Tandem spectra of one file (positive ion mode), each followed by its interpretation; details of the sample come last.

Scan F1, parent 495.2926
'94.1065','3'; '109.8716','3'; '121.0645','5' "C8H9O+"; '139.0751','8' "C8H11O2+"; '167.0701','10' "C9H11O3+"; '179.8905','3'; '185.0810','20' "C9H13O4+"; '196.0452','3'; '226.9693','3'; '241.1439','3' "C13H21O4+"; '383.1681','7' "C17H28NaO8+"; '406.3172','3'; '435.2708','5' "C23H40NaO6+ loss of C2H4O2"; '469.0119','3'; '495.2932','100' "C25H44NaO8+ (precursor)"
Call: Tentative composition C25H44NaO8+. Confidence 0.73. RT 6.7 min.

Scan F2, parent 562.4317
'81.0700','14' "C6H9+"; '89.0598','6'; '95.0855','14' "C7H11+"; '109.1012','6' "C8H13+"; '133.0862','4'; '307.2629','100' "C20H35O2+"
Call: Tentatively CCCCCC=CCC=CCCCCCCCC(=O)OCCOCCOCCOCCOCCOCCO or a related isomer (C30H56O8, [M+NH4]+). Class: Fatty Acyls. Confidence 0.65. RT 6.9 min.
Ranked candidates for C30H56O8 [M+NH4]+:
0.65 CCCCCC=CCC=CCCCCCCCC(=O)OCCOCCOCCOCCOCCOCCO
0.35 not listed

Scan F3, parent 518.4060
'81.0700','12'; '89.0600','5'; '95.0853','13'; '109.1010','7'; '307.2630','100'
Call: Ion C28H56NO7+, likely [M+NH4]+ of C28H52O7; structure open. Much of the strong signal is not assigned to this ion. RT 6.9 min.

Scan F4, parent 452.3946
'85.1014','15' "C6H13+"; '89.0597','100'; '97.1012','4' "C7H13+"; '133.0859','52'; '177.1122','7'; '239.1483','20' "C10H23O6+"; '285.2788','5'; '435.3687','24' "C24H51O6+ loss of NH3"
Call: Tentatively CCCCCCCCCCCCCCOCCOCCOCCOCCOCCO or a related isomer (C24H50O6, [M+NH4]+). Class: Organooxygen compounds. Confidence 0.54. RT 6.9 min.
Ranked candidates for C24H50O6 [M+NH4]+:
0.54 CCCCCCCCCCCCCCOCCOCCOCCOCCOCCO
0.46 not listed

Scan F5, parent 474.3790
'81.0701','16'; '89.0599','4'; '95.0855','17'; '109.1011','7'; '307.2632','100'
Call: Ion C26H52NO6+, likely [M+NH4]+ of C26H48O6; structure open. Much of the strong signal is not assigned to this ion. RT 7.0 min.

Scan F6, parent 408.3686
'85.1013','19' "C6H13+"; '89.0597','100'; '97.1012','5' "C7H13+"; '107.0700','10' "C4H11O3+"; '111.1166','4' "C8H15+"; '133.0860','43'; '151.0964','5' "C6H15O4+"; '177.1122','9'; '195.1227','36' "C8H19O5+"; '285.2785','6'; '391.3416','38' "C22H47O5+ loss of NH3"
Call: Tentatively 2-[2-[2-(2-tetradecoxyethoxy)ethoxy]ethoxy]ethanol, CCCCCCCCCCCCCCOCCOCCOCCOCCO or a related isomer (C22H46O5, [M+NH4]+). Class: Organooxygen compounds. Confidence 0.68. RT 7.0 min.
Ranked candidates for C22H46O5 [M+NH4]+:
0.68 2-[2-[2-(2-tetradecoxyethoxy)ethoxy]ethoxy]ethanol, CCCCCCCCCCCCCCOCCOCCOCCOCCO
0.32 not listed

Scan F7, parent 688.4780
'92.0589','5'; '107.0493','6' "C7H7O+"; '149.0591','8' "C9H9O2+"; '161.0812','5' "C7H13O4+"; '163.1119','18' "C11H15O+"; '219.1739','13' "C15H23O+"; '267.1230','100' "C14H19O5+"; '295.8699','7'; '323.1859','93' "C18H27O5+"; '349.1731','6'; '415.1736','45'; '433.1851','29' "C23H29O8+"; '471.2393','33'; '489.2481','23' "C27H37O8+"; '527.3004','34'; '537.6646','6'; '545.3088','7' "C31H45O8+"; '567.4092','7'; '605.8815','7'; '639.4347','5'; '649.0966','6'; '655.5754','7'; '688.4726','14' "C40H66NO8+ (precursor)"
Call: Ion C40H66NO8+, likely [M+NH4]+ of C40H62O8; structure open. Class: Benzene and substituted derivatives. Confidence 0.72. RT 7.1 min.

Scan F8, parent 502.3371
'105.0699','5' "C8H9+"; '133.0648','23' "C9H9O+"; '151.0754','35' "C9H11O2+"; '161.0599','6' "C10H9O2+"; '179.0703','44' "C10H11O3+"; '197.0807','100' "C10H13O4+"; '203.1064','9' "C13H15O2+"; '239.0914','23' "C12H15O5+"; '253.1437','11' "C14H21O4+"; '263.1285','4' "C15H19O4+"; '309.1324','8'; '313.1653','6' "C16H25O6+"
Call: Tentative composition C26H48NO8+. Confidence 0.56. RT 7.1 min.

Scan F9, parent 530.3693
'105.0700','7' "C8H9+"; '135.0807','13' "C9H11O+"; '153.0546','16' "C8H9O3+"; '161.0594','19' "C10H9O2+"; '163.0753','53' "C10H11O2+"; '181.0496','88' "C9H9O4+"; '181.0860','16' "C10H13O3+"; '191.0703','8' "C11H11O3+"; '207.0654','34' "C11H11O4+"; '209.0809','45' "C11H13O4+"; '235.0607','29' "C12H11O5+"; '253.0706','100' "C12H13O6+"; '271.0831','6'; '309.1329','24'; '327.1445','7'
Call: Ion C28H52NO8+, likely [M+NH4]+ of C28H48O8; structure open. Confidence 0.86. RT 7.1 min.

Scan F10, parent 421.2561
'80.9480','4'; '90.9766','6'; '125.0597','9' "C7H9O2+"; '135.0437','4' "C8H7O2+"; '151.1232','3'; '153.0549','24' "C8H9O3+"; '158.9643','2'; '171.0652','58' "C8H11O4+"; '179.1175','9'; '197.1288','3'; '227.1274','11' "C12H19O4+"; '292.2269','4'; '309.1308','7' "C14H22NaO6+"; '309.2516','5'; '361.2349','7' "C20H34NaO4+ loss of C2H4O2"; '393.3123','2'; '421.2560','100' "C22H38NaO6+ (precursor)"
Call: Ion C22H38NaO6+, likely [M+Na]+ of C22H38O6; structure open. Confidence 0.75. RT 7.1 min.

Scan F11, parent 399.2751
'79.0544','5' "C6H7+"; '81.0704','5' "C6H9+"; '91.8646','4'; '107.0492','9' "C7H7O+"; '109.0651','8' "C7H9O+"; '125.0598','36' "C7H9O2+"; '135.0439','23' "C8H7O2+"; '153.0546','57' "C8H9O3+"; '171.0652','100' "C8H11O4+"; '181.0494','21' "C9H9O4+"; '227.1272','14' "C12H19O4+"
Call: Ion C22H39O6+, likely [M+H]+ of C22H38O6; structure open. Confidence 0.80. RT 7.2 min.

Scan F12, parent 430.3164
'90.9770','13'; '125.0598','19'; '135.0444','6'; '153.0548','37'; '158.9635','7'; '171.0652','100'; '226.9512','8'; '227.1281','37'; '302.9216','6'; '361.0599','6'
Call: Fragments with one fitting formula: 171.0652 C8H11O4+, 153.0548 C8H9O3+, 125.0598 C7H9O2+. No formula scored well. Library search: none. RT 7.2 min.

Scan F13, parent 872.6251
'89.0599','22' "C4H9O2+"; '133.0859','13' "C6H13O3+"; '309.2789','100' "C20H37O2+"; '533.2523','8'; '534.2590','10'; '593.2739','11'; '594.2805','14'
Call: Ion C44H90NO15+, likely [M+NH4]+ of C44H86O15; structure open. Confidence 0.90. RT 7.3 min.
Ranked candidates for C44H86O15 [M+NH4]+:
0.20 CCCCCCCCC=CCCCCCCCC(=O)OCCOCCOCCOCCOCCOCCOCCOCCOCCOCCOCCOCCOCCO (in silico)
0.80 not listed

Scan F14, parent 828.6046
'89.0598','19' "C4H9O2+"; '133.0859','11' "C6H13O3+"; '309.2788','100' "C20H37O2+"
Call: Tentatively CCCCCCCCC=CCCCCCCCC(=O)OCCOCCOCCOCCOCCOCCOCCOCCOCCOCCOCCOCCO or a related isomer (C42H82O14, [M+NH4]+). Confidence 0.68. RT 7.3 min.
Ranked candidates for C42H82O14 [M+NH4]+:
0.68 CCCCCCCCC=CCCCCCCCC(=O)OCCOCCOCCOCCOCCOCCOCCOCCOCCOCCOCCOCCO
0.32 not listed

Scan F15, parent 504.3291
'107.0488','2' "C7H7O+"; '127.0742','1'; '162.1278','2' "C11H16N+"; '163.1112','2' "C11H15O+"; '190.1226','5' "C12H16NO+"; '208.1329','4' "C12H18NO2+"; '218.1179','2' "C13H16NO2+"; '236.1276','10' "C13H18NO3+"; '249.1094','3' "C12H18NaO4+"; '254.1383','13' "C13H20NO4+"; '332.1837','10' "C17H27NNaO4+"; '363.3933','1'; '388.2462','4' "C21H35NNaO4+"; '392.2030','6' "C19H31NNaO6+"; '419.3201','2'; '444.3072','20' "C25H43NNaO4+ loss of C2H4O2"; '504.3290','100' "C27H47NNaO6+ (precursor)"
Call: Tentative composition C27H47NNaO6+. Confidence 0.61. RT 7.4 min.

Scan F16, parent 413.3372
'109.1012','8' "C8H13+"; '121.1012','5' "C9H13+"; '136.1120','44' "C9H14N+"; '137.0962','7' "C9H13O+"; '150.0912','19' "C9H12NO+"; '155.1068','16' "C9H15O2+"; '164.1070','23' "C10H14NO+"; '168.1016','14' "C9H14NO2+"; '182.1175','47' "C10H16NO2+"; '192.1014','8' "C11H14NO2+"; '200.1281','12' "C10H18NO3+"; '210.1124','92' "C11H16NO3+"; '228.1230','100' "C11H18NO4+"; '266.1750','28'
Call: Tentative composition C23H45N2O4+. Confidence 0.78. RT 7.4 min.

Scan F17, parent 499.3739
'107.0489','7' "C7H7O+"; '145.1010','5' "C11H13+"; '162.1274','7' "C11H16N+"; '163.1116','16' "C11H15O+"; '181.1223','4' "C11H17O2+"; '190.1223','29' "C12H16NO+"; '208.1331','18' "C12H18NO2+"; '209.1172','5' "C12H17O3+"; '218.1179','11' "C13H16NO2+"; '236.1280','94' "C13H18NO3+"; '254.1385','100' "C13H20NO4+"; '310.2012','21' "C17H28NO4+"
Call: Tentative composition C27H51N2O6+. Confidence 0.61. RT 7.4 min.

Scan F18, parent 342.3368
'76.0759','100' "C3H10NO+"; '173.9899','6'; '324.3259','24' "C21H42NO+ loss of H2O"; '325.3119','7'; '342.3367','21' "C21H44NO2+ (precursor)"
Call: Tentatively N-(2-hydroxypropyl)octadecanamide, CCCCCCCCCCCCCCCCCC(=O)NCC(C)O or a related isomer (C21H43NO2, [M+H]+). Class: Fatty Acyls. Confidence 0.57. RT 7.4 min.
Ranked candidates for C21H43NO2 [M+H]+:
0.57 N-(2-hydroxypropyl)octadecanamide, CCCCCCCCCCCCCCCCCC(=O)NCC(C)O
0.43 not listed

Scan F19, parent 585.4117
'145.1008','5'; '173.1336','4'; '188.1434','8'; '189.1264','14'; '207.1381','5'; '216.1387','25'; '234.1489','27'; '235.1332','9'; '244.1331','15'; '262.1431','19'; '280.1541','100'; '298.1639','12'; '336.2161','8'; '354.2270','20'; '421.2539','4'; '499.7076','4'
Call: Candidate ion formulas, none certain: C31H57N2O8+ (score 0.29, explains 88%). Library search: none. RT 7.5 min.

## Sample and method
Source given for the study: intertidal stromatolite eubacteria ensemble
Acquired on: Q Exactive
Preparation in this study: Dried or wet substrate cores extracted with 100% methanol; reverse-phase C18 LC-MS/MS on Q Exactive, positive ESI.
Run details: time: day 2; core depth: bottom; method: C18 reverse phase, positive ESI, Q Exactive; extract: methanol (100%); material: stromatolite substrate core; setting: Lower of pool
Study: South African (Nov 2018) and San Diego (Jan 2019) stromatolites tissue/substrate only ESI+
